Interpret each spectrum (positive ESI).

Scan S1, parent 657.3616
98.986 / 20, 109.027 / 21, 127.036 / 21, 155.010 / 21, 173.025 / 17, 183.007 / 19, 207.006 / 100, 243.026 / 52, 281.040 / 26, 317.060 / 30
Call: No annotation. Retention 414 s.

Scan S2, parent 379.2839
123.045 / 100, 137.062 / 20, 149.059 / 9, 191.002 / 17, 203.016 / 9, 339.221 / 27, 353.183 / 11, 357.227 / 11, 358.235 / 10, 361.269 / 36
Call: Tentative composition C23H39O4+. Retention 424 s.

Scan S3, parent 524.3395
133.033 / 28 [C5H9O2S+], 150.059 / 100 [C5H12NO2S+], 185.135 / 17, 203.141 / 27, 210.127 / 36 [C15H16N+], 211.135 / 60 [C15H17N+•], 215.178 / 21, 321.256 / 64, 339.268 / 69 [C24H35O+], 488.316 / 60
Call: Ion formula C29H50NO5S+; adduct and structure open. A better scan would help confirm this. Confidence 0.91. Retention 356 s.
Candidates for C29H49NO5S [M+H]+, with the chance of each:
Met-DCA, CSCCC(NC(=O)CCC(C)C1CCC2C3CCC4CC(O)CCC4(C)C3CC(O)C12C)C(=O)O, p=0.17
Met-CDCA, CSCCC(NC(=O)CCC(C)C1CCC2C3C(O)CC4CC(O)CCC4(C)C3CCC12C)C(=O)O, p=0.13
not listed, p=0.70

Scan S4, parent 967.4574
210.091 / 9 [C14H12NO+], 211.097 / 100, 212.100 / 15, 484.235 / 14 [C28H30N5O3+], 485.232 / 5, 506.214 / 2
Call: Tentative composition C56H59N10O6+. Another ion of the same compound would help confirm this. Confidence 0.65. Retention 346 s.

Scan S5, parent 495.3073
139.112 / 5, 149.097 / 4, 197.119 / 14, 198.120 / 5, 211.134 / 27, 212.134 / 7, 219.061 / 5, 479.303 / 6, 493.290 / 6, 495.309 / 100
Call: Tentative composition C29H44NaO5+. Another ion of the same compound would help confirm this. Retention 382 s.

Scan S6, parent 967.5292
210.125 / 9 [C8H21NO3P+], 211.133 / 60 [C12H19O3+], 212.137 / 6, 483.263 / 9, 484.271 / 100 [C28H38NO6+], 485.272 / 25, 486.279 / 5 [C35H36NO+], 495.311 / 3
Call: A weak lead: LPS 15:0, C21H42NO9P, [2M+H]+. Another ion of the same compound would help confirm this. Confidence 0.56. Retention 363 s.

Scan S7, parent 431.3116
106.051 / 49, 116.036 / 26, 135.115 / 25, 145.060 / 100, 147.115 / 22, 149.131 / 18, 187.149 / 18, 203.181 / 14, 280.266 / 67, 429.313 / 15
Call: Tentative composition C22H43N2O6+. Retention 391 s.

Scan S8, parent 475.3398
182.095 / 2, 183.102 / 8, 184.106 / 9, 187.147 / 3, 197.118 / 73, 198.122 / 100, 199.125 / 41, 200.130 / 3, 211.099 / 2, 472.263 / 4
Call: Ion formula C29H47O5+; adduct and structure open. A better scan would help confirm this. Some main peaks are unassigned, so the spectrum may be mixed. Retention 343 s.

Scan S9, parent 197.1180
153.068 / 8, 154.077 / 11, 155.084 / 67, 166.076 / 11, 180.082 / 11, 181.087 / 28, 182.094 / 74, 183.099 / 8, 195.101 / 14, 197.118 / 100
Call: Ion formula C11H17O3+; adduct and structure open. Possibly formed in the source. Retention 343 s.

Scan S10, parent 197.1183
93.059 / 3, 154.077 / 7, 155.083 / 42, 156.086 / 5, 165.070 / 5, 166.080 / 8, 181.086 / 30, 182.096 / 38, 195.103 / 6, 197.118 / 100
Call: No annotation. Retention 399 s.

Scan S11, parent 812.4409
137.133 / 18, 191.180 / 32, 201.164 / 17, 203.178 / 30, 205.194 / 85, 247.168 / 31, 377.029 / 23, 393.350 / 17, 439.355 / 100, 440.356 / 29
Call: Ion C41H66NO15+, likely [M+NH4]+ of C41H62O15; structure open. Retention 365 s.

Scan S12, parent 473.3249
121.100 / 16, 147.116 / 18 [C11H15+], 161.132 / 19 [C12H17+], 182.094 / 17 [C10H14O3+•], 183.102 / 100 [C10H15O3+], 184.105 / 16, 187.153 / 20, 189.164 / 17 [C14H21+], 197.120 / 17, 211.132 / 23 [C12H19O3+]
Call: Ion C29H45O5+, likely [M+H]+ of C29H44O5; structure open. A better scan would help confirm this. Confidence 0.84. Retention 367 s.

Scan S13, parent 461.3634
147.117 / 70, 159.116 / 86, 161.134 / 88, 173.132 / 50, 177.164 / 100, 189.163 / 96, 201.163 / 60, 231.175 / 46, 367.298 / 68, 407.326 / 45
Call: Ion C29H49O4+, likely [M+H]+ of C29H48O4; structure open. Retention 382 s.

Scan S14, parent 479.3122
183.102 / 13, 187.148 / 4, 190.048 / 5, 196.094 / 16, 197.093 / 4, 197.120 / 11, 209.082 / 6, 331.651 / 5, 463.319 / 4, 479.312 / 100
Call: Tentative composition C29H44NaO4+. Another ion of the same compound would help confirm this. Retention 395 s.

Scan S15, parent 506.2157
120.082 / 6 [C8H10N+], 166.087 / 6, 196.110 / 9 [C12H15NNa+], 197.115 / 23 [C9H18NaO3+], 198.121 / 7, 209.087 / 5, 211.098 / 55 [C12H11N4+], 211.135 / 6 [C15H17N+•], 212.099 / 18, 506.215 / 100 [C28H29N5NaO3+ (precursor)]
Call: Ion C28H29N5NaO3+, likely [M+Na]+ of C28H29N5O3; structure open. Another ion of the same compound would help confirm this. Confidence 0.74. Retention 346 s.

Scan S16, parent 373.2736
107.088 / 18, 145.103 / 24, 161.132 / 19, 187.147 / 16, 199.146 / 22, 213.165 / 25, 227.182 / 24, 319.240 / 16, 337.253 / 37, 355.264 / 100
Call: Ion formula C24H37O3+; adduct and structure open. Retention 347 s.

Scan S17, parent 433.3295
147.119 / 15, 159.115 / 7, 161.132 / 15 [C12H17+], 173.134 / 8, 255.211 / 100 [C19H27+], 256.215 / 18, 273.221 / 72 [C19H29O+], 274.223 / 15, 415.319 / 14 [C27H43O3+], 433.332 / 5 [C27H45O4+ (precursor)]
Call: Ion C27H45O4+, likely [M+H]+ of C27H44O4; structure open. A better scan would help confirm this. Confidence 0.71. Retention 418 s.
Candidates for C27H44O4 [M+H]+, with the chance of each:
Barbourgenin, CC1C2C(CC3C4CCC5CC(O)CCC5(C)C4CCC32C)OC12CCC(CO)CO2, p=0.05
CC1COC(C2(O)OC3CC4C5CCC6CC(O)CCC6(C)C5CCC4(C)C3C2C)C1, p=0.04
CC1COC2(OC3CC4C5CCC6CC(O)CCC6(C)C5CCC4(C)C3C2C)C(O)C1, p=0.04
not listed, p=0.87

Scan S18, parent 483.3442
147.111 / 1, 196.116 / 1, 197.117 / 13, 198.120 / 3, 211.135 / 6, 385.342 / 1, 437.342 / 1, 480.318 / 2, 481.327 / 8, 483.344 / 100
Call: Tentative composition C29H48NaO4+. Retention 382 s.

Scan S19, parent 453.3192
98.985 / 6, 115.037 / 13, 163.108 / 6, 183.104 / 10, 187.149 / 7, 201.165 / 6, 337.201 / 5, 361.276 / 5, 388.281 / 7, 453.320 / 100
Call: By mass alone: 163.108 C6H15N2O3+. Retention 405 s.

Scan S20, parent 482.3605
104.107 / 44 [C5H14NO+], 125.003 / 11, 184.074 / 100 [C5H15NO4P+], 185.077 / 8, 196.109 / 8 [C7H19NO3P+], 197.118 / 60, 198.121 / 7, 313.271 / 15, 480.346 / 13, 482.359 / 38 [C24H53NO6P+ (precursor)]
Call: Likely the lipid LPC O-16:0 (C24H52NO6P, [M+H]+). A better scan would help confirm this. Confidence 0.85. Retention 405 s.

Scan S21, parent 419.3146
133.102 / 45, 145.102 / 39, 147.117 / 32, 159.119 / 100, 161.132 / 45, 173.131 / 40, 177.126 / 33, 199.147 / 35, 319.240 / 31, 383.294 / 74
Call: Tentative composition C26H43O4+. Another ion of the same compound would help confirm this. Retention 368 s.

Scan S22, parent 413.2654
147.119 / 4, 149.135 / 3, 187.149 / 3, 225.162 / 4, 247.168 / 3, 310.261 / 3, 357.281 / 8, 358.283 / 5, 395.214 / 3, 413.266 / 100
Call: Ion C24H38NaO4+, likely [M+Na]+ of C24H38O4; structure open. Retention 340 s.

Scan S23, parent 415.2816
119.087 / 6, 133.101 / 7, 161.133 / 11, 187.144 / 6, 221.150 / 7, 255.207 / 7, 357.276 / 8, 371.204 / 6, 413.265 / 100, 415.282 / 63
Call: Tentative composition C24H40NaO4+. Retention 338 s.

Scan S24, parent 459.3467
147.117 / 26 [C11H15+], 161.133 / 27 [C12H17+], 173.132 / 38 [C13H17+], 175.149 / 33, 177.164 / 77 [C13H21+], 187.148 / 75 [C14H19+], 201.163 / 100, 203.178 / 41, 233.153 / 38 [C15H21O2+], 247.168 / 50 [C16H23O2+]
Call: Ion C29H47O4+, likely [M+H]+ of C29H46O4; structure open. Confidence 0.98. Retention 400 s.

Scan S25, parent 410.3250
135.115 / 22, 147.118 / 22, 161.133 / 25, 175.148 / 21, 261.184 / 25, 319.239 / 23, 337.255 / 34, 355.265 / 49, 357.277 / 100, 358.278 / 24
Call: Ion formula C24H44NO4+; adduct and structure open. A better scan would help confirm this. Some main peaks are unassigned, so the spectrum may be mixed. Retention 361 s.

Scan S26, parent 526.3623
135.116 / 30 [C10H15+], 142.028 / 69, 147.117 / 35 [C11H15+], 149.131 / 24, 161.132 / 37 [C12H17+], 211.134 / 100, 255.122 / 42, 255.212 / 24, 367.339 / 63, 368.340 / 42
Call: Tentative composition C29H53NO5P+. A better scan would help confirm this. Confidence 0.63. Retention 353 s.

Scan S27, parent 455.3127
123.080 / 12 [C8H11O+], 137.061 / 14, 149.133 / 11 [C11H17+], 157.099 / 14, 168.094 / 21, 182.097 / 23, 183.102 / 100 [C10H15O3+], 191.181 / 14, 229.122 / 12 [C15H17O2+], 373.266 / 12
Call: Tentative composition C27H44NaO4+. Confidence 0.66. Retention 337 s.
Candidates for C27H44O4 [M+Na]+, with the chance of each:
Calcitetrol, C=C1C(=CC=C2CCCC3(C)C2CCC3C(C)CCC(O)C(C)(C)O)CC(O)CC1O, p=0.27
not listed, p=0.73

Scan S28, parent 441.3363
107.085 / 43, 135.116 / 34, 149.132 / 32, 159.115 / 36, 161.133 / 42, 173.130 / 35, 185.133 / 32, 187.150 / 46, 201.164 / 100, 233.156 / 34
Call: Ion formula C29H45O3+; adduct and structure open. Retention 407 s.

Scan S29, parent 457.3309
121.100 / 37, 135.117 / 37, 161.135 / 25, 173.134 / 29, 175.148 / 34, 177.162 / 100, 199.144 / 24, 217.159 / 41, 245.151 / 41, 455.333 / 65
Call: Ion C29H45O4+, likely [M+H]+ of C29H44O4; structure open. Retention 430 s.

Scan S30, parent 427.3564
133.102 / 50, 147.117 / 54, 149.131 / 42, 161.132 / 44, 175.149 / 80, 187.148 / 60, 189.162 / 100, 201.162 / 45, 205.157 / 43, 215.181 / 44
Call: Ion formula C29H47O2+; adduct and structure open. A better scan would help confirm this. Retention 413 s.

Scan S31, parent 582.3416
146.059 / 86 [C9H8NO+], 147.119 / 10, 174.055 / 100 [C10H8NO2+], 175.058 / 11, 188.070 / 13, 192.066 / 68 [C10H10NO3+], 355.261 / 74, 356.267 / 26, 493.250 / 10, 547.272 / 14
Call: Ion C34H48NO7+, likely [M+H]+ of C34H47NO7; structure open. A better scan would help confirm this. Confidence 0.91. Retention 368 s.
Candidates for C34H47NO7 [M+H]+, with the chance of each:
CC(CCC(=O)O)C1CCC2C3C(O)CC4CC(OC(=O)CC5C(=O)Nc6ccccc65)CCC4(C)C3CC(O)C12C (in silico), p=0.15
not listed, p=0.85

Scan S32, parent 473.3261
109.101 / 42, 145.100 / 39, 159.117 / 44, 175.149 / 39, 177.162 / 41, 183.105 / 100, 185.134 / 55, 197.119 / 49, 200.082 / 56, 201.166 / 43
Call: Ion formula C29H45O5+; adduct and structure open. A better scan would help confirm this. Retention 336 s.

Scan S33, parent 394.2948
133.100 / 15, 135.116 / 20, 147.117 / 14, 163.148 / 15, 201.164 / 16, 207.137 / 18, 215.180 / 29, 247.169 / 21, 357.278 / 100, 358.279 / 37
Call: Tentative composition C23H40NO4+. Another ion of the same compound would help confirm this. Retention 358 s.

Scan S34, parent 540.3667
120.081 / 46 [C8H10N+], 166.086 / 100 [C9H12NO2+], 183.105 / 28 [C13H13N+•], 201.163 / 26 [C15H21+], 215.179 / 36 [C16H23+], 229.160 / 18 [C16H21O+], 321.259 / 33 [C24H33+], 339.266 / 43, 504.346 / 66 [C33H46NO3+], 505.349 / 16
Call: Tentatively Phe-DCA, CC(CCC(=O)NC(Cc1ccccc1)C(=O)O)C1CCC2C3CCC4CC(O)CCC4(C)C3CC(O)C12C (C33H49NO5, [M+H]+). Confidence 0.69. Retention 376 s.
Candidates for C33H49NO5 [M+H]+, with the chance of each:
Phe-DCA, CC(CCC(=O)NC(Cc1ccccc1)C(=O)O)C1CCC2C3CCC4CC(O)CCC4(C)C3CC(O)C12C, p=0.69
Phenylalanine conjugated chenodeoxycholic acid, CC(CCC(=O)NC(Cc1ccccc1)C(=O)O)C1CCC2C3C(O)CC4CC(O)CCC4(C)C3CCC12C, p=0.04
not listed, p=0.27

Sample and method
Organism: Mus musculus
Instrument: impact
Method: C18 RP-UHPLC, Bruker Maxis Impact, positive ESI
Material: caecum tissue
Extract: methanol-water (1:1)
Health: healthy
Data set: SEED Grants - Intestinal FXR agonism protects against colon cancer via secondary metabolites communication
